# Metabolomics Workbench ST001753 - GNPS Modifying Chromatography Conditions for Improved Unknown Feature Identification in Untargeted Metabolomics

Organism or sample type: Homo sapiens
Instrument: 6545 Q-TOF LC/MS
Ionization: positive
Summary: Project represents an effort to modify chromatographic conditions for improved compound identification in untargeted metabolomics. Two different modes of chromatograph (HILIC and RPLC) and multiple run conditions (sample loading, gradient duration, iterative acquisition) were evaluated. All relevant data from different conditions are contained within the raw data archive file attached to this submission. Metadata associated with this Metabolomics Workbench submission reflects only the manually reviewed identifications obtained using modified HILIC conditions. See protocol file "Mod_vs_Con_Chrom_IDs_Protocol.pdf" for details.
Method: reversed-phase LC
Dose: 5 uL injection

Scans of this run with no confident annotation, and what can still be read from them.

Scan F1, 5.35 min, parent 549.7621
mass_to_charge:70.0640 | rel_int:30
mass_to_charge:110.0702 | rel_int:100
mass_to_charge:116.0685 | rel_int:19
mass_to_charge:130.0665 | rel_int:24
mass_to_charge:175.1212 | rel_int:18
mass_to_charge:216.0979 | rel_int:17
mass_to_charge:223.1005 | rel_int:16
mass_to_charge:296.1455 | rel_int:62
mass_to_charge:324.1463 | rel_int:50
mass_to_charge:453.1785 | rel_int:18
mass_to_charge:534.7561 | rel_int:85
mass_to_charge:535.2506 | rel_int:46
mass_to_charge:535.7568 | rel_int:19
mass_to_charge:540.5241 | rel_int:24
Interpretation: Small ions: 70.0640 C4H8N+. Formula: undetermined. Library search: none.

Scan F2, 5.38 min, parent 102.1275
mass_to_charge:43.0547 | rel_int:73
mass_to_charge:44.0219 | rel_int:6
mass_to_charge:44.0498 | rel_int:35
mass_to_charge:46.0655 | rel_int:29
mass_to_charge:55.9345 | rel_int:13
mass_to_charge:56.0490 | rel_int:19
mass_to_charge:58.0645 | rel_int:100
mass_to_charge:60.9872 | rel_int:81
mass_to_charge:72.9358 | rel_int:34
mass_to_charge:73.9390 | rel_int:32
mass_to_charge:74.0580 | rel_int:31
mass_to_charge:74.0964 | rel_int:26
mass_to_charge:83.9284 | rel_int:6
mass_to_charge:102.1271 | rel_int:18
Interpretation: Ion formula probably C6H16N+. This spectrum alone may not be enough to confirm it.
Peak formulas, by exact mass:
- 102.1271 precursor
- 74.0964 C4H12N+
- 58.0645 C3H8N+
- 46.0655 C2H8N+
- 44.0498 C2H6N+
- 43.0547 C3H7+

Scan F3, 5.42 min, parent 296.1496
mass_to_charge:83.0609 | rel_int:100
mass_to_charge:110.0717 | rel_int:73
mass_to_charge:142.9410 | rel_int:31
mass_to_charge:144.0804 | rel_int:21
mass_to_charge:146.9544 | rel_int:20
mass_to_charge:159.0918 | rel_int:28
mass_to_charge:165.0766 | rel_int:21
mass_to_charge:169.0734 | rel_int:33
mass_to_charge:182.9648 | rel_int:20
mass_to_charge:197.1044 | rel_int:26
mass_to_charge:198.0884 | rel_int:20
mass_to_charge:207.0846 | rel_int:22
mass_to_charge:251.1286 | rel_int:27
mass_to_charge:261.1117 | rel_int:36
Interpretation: Precursor loses H2O + NH3 to 261.1117, CH3NO to 251.1286. Small ions: 144.0804 C10H10N+, 83.0609 C4H7N2+. Formula: undetermined. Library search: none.

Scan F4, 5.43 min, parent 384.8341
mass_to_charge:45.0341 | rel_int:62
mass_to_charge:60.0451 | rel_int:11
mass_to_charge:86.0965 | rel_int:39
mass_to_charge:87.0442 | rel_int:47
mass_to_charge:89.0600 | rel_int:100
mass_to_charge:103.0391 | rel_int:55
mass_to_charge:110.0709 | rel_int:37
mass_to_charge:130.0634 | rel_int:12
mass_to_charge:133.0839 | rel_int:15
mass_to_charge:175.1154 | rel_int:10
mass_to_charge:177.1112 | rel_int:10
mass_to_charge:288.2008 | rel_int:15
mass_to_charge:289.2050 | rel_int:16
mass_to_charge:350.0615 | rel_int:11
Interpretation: Small ions: 103.0391 C4H7O3+, 89.0600 C4H9O2+, 87.0442 C4H7O2+, 86.0965 C5H12N+, 60.0451 C2H6NO+, 45.0341 C2H5O+. Formula: undetermined. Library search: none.

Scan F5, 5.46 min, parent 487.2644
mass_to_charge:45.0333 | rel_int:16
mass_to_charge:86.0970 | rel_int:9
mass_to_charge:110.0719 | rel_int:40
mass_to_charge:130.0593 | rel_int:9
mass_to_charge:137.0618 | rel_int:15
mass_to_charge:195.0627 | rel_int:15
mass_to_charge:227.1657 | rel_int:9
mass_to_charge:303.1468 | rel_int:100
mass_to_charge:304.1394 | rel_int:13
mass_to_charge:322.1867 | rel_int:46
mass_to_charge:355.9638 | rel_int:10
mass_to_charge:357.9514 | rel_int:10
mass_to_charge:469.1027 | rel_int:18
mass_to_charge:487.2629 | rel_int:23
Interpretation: Small ions: 86.0970 C5H12N+, 45.0333 C2H5O+. Formula: undetermined. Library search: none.

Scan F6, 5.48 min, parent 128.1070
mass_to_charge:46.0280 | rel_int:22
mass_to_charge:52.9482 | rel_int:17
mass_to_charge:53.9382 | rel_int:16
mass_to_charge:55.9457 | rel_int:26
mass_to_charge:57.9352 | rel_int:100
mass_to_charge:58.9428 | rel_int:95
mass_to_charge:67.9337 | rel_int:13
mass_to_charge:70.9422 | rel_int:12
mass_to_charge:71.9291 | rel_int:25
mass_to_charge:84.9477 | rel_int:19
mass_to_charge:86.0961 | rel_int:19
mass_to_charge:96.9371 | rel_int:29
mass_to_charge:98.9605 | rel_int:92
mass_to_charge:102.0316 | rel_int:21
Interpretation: Ion formula probably C7H14NO+. Much of the strong signal is not assigned to this ion.

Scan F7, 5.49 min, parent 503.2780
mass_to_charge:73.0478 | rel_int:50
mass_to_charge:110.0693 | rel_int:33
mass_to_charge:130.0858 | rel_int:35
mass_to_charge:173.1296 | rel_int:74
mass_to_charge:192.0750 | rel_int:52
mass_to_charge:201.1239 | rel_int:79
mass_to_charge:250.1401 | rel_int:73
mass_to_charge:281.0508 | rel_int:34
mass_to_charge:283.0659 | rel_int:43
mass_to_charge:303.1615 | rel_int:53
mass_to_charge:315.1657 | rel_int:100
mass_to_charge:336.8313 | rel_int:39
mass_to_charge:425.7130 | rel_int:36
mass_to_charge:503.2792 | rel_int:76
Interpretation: Formula: undetermined. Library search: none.

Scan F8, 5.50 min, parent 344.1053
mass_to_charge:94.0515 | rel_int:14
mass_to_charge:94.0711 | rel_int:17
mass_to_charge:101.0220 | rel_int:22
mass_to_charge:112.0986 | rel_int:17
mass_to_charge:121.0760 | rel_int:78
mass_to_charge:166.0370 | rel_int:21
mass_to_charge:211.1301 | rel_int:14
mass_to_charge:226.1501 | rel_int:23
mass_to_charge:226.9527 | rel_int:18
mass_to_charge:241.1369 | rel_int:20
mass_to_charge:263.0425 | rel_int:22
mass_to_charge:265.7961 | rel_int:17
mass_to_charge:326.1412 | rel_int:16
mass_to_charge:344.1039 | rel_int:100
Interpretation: [M+H]+ of C17H17N3O3S, probably N-desmethylrosiglitazone, O=C1NC(=O)C(Cc2ccc(OCCNc3ccccn3)cc2)S1.

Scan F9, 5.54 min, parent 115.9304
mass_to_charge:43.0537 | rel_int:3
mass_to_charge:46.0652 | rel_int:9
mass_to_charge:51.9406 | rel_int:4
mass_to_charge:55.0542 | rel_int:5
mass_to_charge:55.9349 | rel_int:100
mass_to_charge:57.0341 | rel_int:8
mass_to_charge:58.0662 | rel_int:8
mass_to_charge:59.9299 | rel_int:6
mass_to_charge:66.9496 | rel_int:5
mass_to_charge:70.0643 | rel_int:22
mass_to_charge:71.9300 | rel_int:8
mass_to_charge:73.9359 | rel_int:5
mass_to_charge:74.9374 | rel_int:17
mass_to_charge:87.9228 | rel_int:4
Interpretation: Reads as inorganic or metal-containing ion.

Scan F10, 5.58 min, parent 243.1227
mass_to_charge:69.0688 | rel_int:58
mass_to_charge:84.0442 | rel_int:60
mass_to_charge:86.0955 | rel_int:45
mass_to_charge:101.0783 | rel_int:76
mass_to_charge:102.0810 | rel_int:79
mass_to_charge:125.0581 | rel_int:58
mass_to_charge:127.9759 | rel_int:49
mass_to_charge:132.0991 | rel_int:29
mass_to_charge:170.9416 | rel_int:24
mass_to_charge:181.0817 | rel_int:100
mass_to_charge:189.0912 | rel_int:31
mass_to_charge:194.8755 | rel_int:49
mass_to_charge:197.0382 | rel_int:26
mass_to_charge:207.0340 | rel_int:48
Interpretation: Precursor loses 3 H2O to 189.0912. Small ions: 84.0442 C4H6NO+, 69.0688 C5H9+. Formula: undetermined. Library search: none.

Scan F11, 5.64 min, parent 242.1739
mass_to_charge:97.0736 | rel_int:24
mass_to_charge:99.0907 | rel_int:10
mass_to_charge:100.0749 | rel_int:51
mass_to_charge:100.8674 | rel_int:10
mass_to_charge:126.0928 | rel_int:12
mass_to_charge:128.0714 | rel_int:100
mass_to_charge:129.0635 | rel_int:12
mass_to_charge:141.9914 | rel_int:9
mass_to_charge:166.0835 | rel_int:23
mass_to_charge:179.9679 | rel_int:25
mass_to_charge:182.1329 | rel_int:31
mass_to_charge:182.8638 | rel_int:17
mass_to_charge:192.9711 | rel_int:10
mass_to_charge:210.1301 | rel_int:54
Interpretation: Small ions: 128.0714 C6H10NO2+. Formula: undetermined. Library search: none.

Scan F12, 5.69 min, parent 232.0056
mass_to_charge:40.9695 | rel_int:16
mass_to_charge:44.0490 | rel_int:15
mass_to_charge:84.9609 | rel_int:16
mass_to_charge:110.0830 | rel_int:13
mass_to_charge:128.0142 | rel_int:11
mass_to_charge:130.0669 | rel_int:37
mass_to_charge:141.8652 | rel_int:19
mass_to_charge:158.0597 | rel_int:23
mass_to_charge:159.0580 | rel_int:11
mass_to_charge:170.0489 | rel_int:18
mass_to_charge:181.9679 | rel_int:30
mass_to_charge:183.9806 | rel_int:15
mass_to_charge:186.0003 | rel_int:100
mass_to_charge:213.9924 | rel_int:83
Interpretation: Precursor loses CH2O2 to 186.0003. Formula: undetermined. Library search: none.

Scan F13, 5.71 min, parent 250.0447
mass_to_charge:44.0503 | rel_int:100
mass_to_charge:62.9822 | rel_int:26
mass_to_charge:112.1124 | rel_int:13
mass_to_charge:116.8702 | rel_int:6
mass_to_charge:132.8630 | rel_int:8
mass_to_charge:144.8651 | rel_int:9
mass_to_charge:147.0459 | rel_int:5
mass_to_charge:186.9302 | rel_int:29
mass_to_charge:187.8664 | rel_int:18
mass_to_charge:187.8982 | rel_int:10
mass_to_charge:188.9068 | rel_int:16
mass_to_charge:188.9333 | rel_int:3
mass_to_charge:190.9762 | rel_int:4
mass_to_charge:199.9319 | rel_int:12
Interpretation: Small ions: 44.0503 C2H6N+. Formula: undetermined. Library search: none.

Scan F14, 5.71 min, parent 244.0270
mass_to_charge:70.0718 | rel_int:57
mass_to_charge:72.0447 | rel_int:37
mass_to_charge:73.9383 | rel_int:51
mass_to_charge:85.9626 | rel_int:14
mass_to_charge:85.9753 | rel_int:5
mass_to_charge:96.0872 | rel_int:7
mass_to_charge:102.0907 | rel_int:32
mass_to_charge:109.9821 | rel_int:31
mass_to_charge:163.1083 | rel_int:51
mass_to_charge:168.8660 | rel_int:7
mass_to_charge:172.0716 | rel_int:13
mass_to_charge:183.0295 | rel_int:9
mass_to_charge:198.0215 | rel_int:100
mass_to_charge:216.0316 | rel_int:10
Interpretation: Precursor loses CH2O2 to 198.0215. Small ions: 72.0447 C3H6NO+. Formula: undetermined. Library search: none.

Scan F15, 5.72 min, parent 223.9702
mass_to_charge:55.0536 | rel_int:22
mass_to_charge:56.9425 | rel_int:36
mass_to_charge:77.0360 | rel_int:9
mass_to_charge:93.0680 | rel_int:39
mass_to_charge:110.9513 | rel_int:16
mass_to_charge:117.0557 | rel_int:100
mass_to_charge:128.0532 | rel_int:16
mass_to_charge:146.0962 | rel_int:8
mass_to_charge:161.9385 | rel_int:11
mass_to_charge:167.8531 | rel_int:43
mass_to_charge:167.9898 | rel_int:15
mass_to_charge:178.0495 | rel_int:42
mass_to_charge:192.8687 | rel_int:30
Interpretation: Formula: undetermined. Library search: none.
